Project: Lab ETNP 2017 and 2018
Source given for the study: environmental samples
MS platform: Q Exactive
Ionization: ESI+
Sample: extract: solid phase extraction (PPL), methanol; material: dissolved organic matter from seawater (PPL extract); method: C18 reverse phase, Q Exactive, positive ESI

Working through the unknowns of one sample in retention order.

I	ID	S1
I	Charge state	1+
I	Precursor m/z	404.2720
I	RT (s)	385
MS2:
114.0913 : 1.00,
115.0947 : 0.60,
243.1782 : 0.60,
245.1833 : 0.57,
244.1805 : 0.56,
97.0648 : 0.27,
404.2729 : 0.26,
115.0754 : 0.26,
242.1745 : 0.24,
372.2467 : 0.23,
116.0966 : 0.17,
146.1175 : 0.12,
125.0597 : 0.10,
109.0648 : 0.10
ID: Mass differences fit CH4O to 372.2467. By mass alone: 146.1175 C7H16NO2+, 125.0597 C7H9O2+, 115.0754 C6H11O2+, 114.0913 C6H12NO+, 109.0648 C7H9O+, 97.0648 C6H9O+. Formula: undetermined. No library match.

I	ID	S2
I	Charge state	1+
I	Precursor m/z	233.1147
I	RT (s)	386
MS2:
233.1149 : 1.00 "C12H18NaO3+ (precursor)",
166.0944 : 0.21,
95.0855 : 0.12 "C7H11+ loss of C5H7NaO3",
123.0804 : 0.09,
138.0994 : 0.06,
151.0753 : 0.06 "C9H11O2+ loss of C3H7NaO",
155.1066 : 0.04 "C9H15O2+ loss of C3H3NaO",
141.0909 : 0.04 "C8H13O2+ loss of C4H5NaO",
111.0440 : 0.04 "C6H7O2+ loss of C6H11NaO",
165.0910 : 0.04 "C10H13O2+ loss of C2H5NaO",
159.1168 : 0.04 "C12H15+ loss of H3NaO3",
93.0698 : 0.04 "C7H9+ loss of C5H9NaO3",
119.0854 : 0.03 "C9H11+ loss of C3H7NaO3",
173.1321 : 0.03
ID: Likely formula C12H18O3 ([M+Na]+, ion C12H18NaO3+). Another ion of the same compound would help confirm this.

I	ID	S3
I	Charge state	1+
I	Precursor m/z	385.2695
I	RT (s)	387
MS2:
208.1331 : 1.00 "C12H18NO2+ loss of C8H19NO3",
353.2433 : 0.69 "C19H33N2O4+ loss of CH4O",
114.0913 : 0.51 "C6H12NO+",
96.0807 : 0.44 "C6H10N+",
95.0491 : 0.34 "C6H7O+",
146.1174 : 0.18 "C7H16NO2+",
129.0909 : 0.14 "C7H13O2+",
242.1749 : 0.11 "C13H24NO3+ loss of C7H13NO2",
207.1490 : 0.09 "C12H19N2O+ loss of C8H18O4",
321.2169 : 0.08 "C18H29N2O3+ loss of C2H8O2",
191.1064 : 0.07 "C12H15O2+ loss of C8H22N2O3",
149.0596 : 0.06 "C9H9O2+",
190.1225 : 0.04 "C12H16NO+ loss of C8H21NO4",
335.2328 : 0.04 "C19H31N2O3+ loss of CH6O2"
ID: Likely formula C20H36N2O5 ([M+H]+, ion C20H37N2O5+). Likely class: Fatty Acyls.

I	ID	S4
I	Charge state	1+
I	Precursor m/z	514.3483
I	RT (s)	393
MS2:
114.0913 : 1.00 "C6H12NO+",
242.1750 : 0.56 "C13H24NO3+ (piece *CCCCCC(=O)NCCCCCC(=O)OC)",
355.2592 : 0.52 "C19H35N2O4+ (piece *CCCCCC(=O)NCCCCCC(=O)NCCCCCC(=O)OC)",
514.3484 : 0.27 "C26H48N3O7+ (precursor)",
259.2015 : 0.12 "C13H27N2O3+ (piece *NCCCCCC(=O)NCCCCCC(=O)OC)",
482.3224 : 0.12 "C25H44N3O6+ loss of CH4O",
146.1175 : 0.11 "C7H16NO2+ (piece *NCCCCCC(=O)OC)",
129.0909 : 0.09 "C7H13O2+ (piece *CCCCCC(=O)OC)",
354.2751 : 0.08 "C19H36N3O3+ loss of C7H12O4",
228.1594 : 0.08 "C12H22NO3+",
209.1648 : 0.08 "C12H21N2O+",
96.0807 : 0.07 "C6H10N+",
241.1910 : 0.07 "C13H25N2O2+",
372.2856 : 0.05 "C19H38N3O4+ (piece *NCCCCCC(=O)NCCCCCC(=O)NCCCCCC(=O)OC)"
ID: [M+H]+ of C26H47N3O7, probably COC(=O)CCCCCNC(=O)CCCCCNC(=O)CCCCCNC(=O)CCCCC(=O)OC. Likely class: Fatty Acyls.
Chance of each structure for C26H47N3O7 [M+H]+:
  74% COC(=O)CCCCCNC(=O)CCCCCNC(=O)CCCCCNC(=O)CCCCC(=O)OC
  26% not listed

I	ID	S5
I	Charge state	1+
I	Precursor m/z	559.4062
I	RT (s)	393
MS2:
114.0913 : 1.00 "C6H12NO+",
514.3484 : 0.63 "C26H48N3O7+ loss of C2H7N",
355.2591 : 0.62 "C19H35N2O4+",
242.1750 : 0.61 "C13H24NO3+",
482.3223 : 0.17 "C25H44N3O6+ loss of C3H11NO",
259.2017 : 0.14 "C13H27N2O3+",
146.1175 : 0.10 "C7H16NO2+",
354.2751 : 0.09 "C19H36N3O3+",
129.0909 : 0.09 "C7H13O2+",
228.1595 : 0.08 "C12H22NO3+",
209.1648 : 0.08 "C12H21N2O+",
241.1911 : 0.08 "C13H25N2O2+",
372.2855 : 0.07 "C19H38N3O4+ loss of C9H17NO3",
341.2435 : 0.06 "C18H33N2O4+"
ID: Ion formula probably C28H55N4O7+. The call may need more than this one scan.

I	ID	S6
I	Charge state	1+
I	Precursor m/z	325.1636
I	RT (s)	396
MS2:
325.1624 : 1.00 "C15H26NaO6+ (precursor)",
123.0803 : 0.58,
123.0416 : 0.55 "C5H8NaO2+",
237.1099 : 0.52 "C11H18NaO4+ loss of C4H8O2",
99.0440 : 0.45 "C5H7O2+",
97.0648 : 0.42 "C6H9O+",
109.0648 : 0.39 "C7H9O+",
113.0596 : 0.34 "C6H9O2+",
139.0753 : 0.33 "C8H11O2+ loss of C7H15NaO4",
307.1533 : 0.31,
111.0441 : 0.26 "C6H7O2+",
169.0850 : 0.26 "C9H13O3+ loss of C6H13NaO3",
111.0804 : 0.25 "C7H11O+",
121.1011 : 0.24
ID: Ion formula probably C15H26NaO6+.

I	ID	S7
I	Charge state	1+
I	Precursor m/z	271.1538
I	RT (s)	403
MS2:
114.0913 : 1.00,
97.0647 : 0.32 "C6H9O+ loss of C8H14O4",
123.0803 : 0.29,
111.0804 : 0.26 "C7H11O+ loss of C7H12O4",
101.0596 : 0.26 "C5H9O2+ loss of C9H14O3",
113.0596 : 0.24 "C6H9O2+ loss of C8H14O3",
99.0440 : 0.21 "C5H7O2+ loss of C9H16O3",
230.1750 : 0.19,
109.0647 : 0.18 "C7H9O+ loss of C7H14O4",
146.1175 : 0.17,
93.0698 : 0.14 "C7H9+ loss of C7H14O5",
107.0854 : 0.13 "C8H11+ loss of C6H12O5",
193.1222 : 0.12 "C12H17O2+ loss of C2H6O3",
95.0854 : 0.12 "C7H11+ loss of C7H12O5"
ID: Ion formula probably C14H23O5+.

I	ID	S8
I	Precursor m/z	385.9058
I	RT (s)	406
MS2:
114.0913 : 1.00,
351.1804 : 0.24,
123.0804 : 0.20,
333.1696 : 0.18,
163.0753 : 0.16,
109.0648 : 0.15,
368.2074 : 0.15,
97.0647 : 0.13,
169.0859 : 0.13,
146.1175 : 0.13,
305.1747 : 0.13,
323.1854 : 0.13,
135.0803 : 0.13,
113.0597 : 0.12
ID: By mass alone: 169.0859 C9H13O3+, 146.1175 C7H16NO2+, 135.0803 C9H11O+, 114.0913 C6H12NO+, 113.0597 C6H9O2+, 109.0648 C7H9O+, 97.0647 C6H9O+. Formula: undetermined. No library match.

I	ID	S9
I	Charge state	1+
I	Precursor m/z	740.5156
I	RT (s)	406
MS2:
114.0913 : 1.00 "C6H12NO+",
242.1749 : 0.45 "C13H24NO3+",
740.5162 : 0.45 "C38H70N5O9+ (precursor)",
355.2589 : 0.26 "C19H35N2O4+",
228.1593 : 0.20 "C12H22NO3+",
209.1647 : 0.17 "C12H21N2O+",
468.3429 : 0.15 "C25H46N3O5+",
581.4266 : 0.14 "C31H57N4O6+ loss of C7H13NO3",
341.2433 : 0.12 "C18H33N2O4+",
96.0807 : 0.11 "C6H10N+",
372.2855 : 0.10 "C19H38N3O4+",
259.2014 : 0.10 "C13H27N2O3+",
322.2486 : 0.08 "C18H32N3O2+",
467.3596 : 0.07 "C25H47N4O4+"
ID: [M+H]+ of C38H69N5O9; a weak lead is COC(=O)CCCCCNC(=O)CCCCCNC(=O)CCCCCNC(=O)CCCCCNC(=O)CCCCCNC(=O)CCCCC(=O)OC or something close to it. Likely class: Fatty Acyls.
Chance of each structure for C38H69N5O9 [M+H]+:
  41% COC(=O)CCCCCNC(=O)CCCCCNC(=O)CCCCCNC(=O)CCCCCNC(=O)CCCCCNC(=O)CCCCC(=O)OC
  59% not listed

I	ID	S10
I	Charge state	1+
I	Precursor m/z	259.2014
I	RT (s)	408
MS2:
242.1748 : 1.00 "C13H24NO3+ loss of NH3",
259.2014 : 0.98 "C13H27N2O3+ (precursor)",
114.0912 : 0.94 "C6H12NO+ loss of C7H15NO2",
191.1064 : 0.71,
163.1116 : 0.63 "C11H15O+ loss of C2H12N2O2",
183.1014 : 0.57,
146.1174 : 0.56 "C7H16NO2+ loss of C6H11NO",
181.1221 : 0.53 "C11H17O2+ loss of C2H10N2O",
227.1276 : 0.32,
145.1010 : 0.29 "C11H13+ loss of C2H14N2O3",
121.1010 : 0.28,
195.1377 : 0.26 "C12H19O2+ loss of CH8N2O",
139.1116 : 0.26 "C9H15O+ loss of C4H12N2O2",
129.0908 : 0.24 "C7H13O2+ loss of C6H14N2O"
ID: Ion formula probably C13H27N2O3+.

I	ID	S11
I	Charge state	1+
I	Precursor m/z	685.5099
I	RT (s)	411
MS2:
114.0913 : 1.00 "C6H12NO+",
343.2591 : 0.90 "C18H35N2O4+",
242.1750 : 0.27 "C13H24NO3+",
259.2016 : 0.19 "C13H27N2O3+",
146.1175 : 0.13 "C7H16NO2+",
129.0909 : 0.07 "C7H13O2+",
241.1911 : 0.06 "C13H25N2O2+",
228.1596 : 0.06 "C12H22NO3+",
311.2326 : 0.05 "C17H31N2O3+",
198.1486 : 0.04 "C11H20NO2+",
197.1648 : 0.03
ID: Likely formula C18H34N2O4 ([2M+H]+, ion C36H69N4O8+). Another ion of the same compound would help confirm this.

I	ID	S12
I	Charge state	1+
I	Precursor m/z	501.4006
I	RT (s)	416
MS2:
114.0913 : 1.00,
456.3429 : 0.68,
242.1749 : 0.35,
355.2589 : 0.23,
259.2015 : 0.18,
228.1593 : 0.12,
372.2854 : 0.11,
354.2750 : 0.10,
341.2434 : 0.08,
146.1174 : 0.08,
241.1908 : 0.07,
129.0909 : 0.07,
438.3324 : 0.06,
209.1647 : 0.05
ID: Mass differences fit C2H7N to 456.3429. Ranked ion formulas (unconfirmed): C26H53N4O5+ (100% of fragment height). Assuming C26H53N4O5+: peaks explained: 456.3429 C24H46N3O5+, 438.3324 C24H44N3O4+, 372.2854 C19H38N3O4+, 355.2589 C19H35N2O4+, 354.2750 C19H36N3O3+, 341.2434 C18H33N2O4+, 259.2015 C13H27N2O3+, 242.1749 C13H24NO3+, 241.1908 C13H25N2O2+, 228.1593 C12H22NO3+, 209.1647 C12H21N2O+, 146.1174 C7H16NO2+, 129.0909 C7H13O2+, 114.0913 C6H12NO+. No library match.

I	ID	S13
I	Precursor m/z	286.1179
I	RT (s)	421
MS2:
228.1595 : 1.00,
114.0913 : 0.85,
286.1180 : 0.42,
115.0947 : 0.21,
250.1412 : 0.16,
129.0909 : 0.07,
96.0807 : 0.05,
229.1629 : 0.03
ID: Mass differences fit HCl to 250.1412. By mass alone: 129.0909 C7H13O2+, 114.0913 C6H12NO+. Formula: undetermined. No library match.

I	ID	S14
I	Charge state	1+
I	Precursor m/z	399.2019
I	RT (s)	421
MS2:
363.2253 : 1.00 "C18H32N2NaO4+ loss of HCl",
399.2021 : 0.87 "C18H33ClN2NaO4+ (precursor)",
341.2435 : 0.39 "C18H33N2O4+ loss of ClNa",
114.0913 : 0.22 "C6H12NO+",
242.1749 : 0.21 "C13H24NO3+ loss of C5H9ClNNaO",
146.1174 : 0.04 "C7H16NO2+",
335.1939 : 0.04,
129.0909 : 0.03
ID: Ion formula probably C18H33ClN2NaO4+.

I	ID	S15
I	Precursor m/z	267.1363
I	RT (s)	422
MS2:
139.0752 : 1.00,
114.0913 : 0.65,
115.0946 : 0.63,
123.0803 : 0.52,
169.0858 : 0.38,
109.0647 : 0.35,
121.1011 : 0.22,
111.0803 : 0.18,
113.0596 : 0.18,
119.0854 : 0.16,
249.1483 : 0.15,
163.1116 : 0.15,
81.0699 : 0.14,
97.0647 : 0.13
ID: By mass alone: 163.1116 C11H15O+, 139.0752 C8H11O2+, 119.0854 C9H11+, 114.0913 C6H12NO+, 113.0596 C6H9O2+, 111.0803 C7H11O+, 109.0647 C7H9O+, 97.0647 C6H9O+, 81.0699 C6H9+. Formula: undetermined. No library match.
